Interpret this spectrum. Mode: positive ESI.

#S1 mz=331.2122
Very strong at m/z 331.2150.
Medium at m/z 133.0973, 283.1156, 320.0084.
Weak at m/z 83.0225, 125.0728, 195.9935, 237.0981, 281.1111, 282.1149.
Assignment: Fragments with one fitting formula: 125.0728 C6H9N2O+, 83.0225 C3H3N2O+. Retention time: 178 s.

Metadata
Source: Homo sapiens
Mass spectrometer: maXis
Preparation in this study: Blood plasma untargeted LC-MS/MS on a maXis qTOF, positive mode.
Time: 060 min after dosing
Treatment: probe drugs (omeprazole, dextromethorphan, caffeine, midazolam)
Clinical group: after antibiotics
Method: LC-MS/MS positive mode maXis
Material: blood plasma
Title: INN - Drug Metabolism Blood
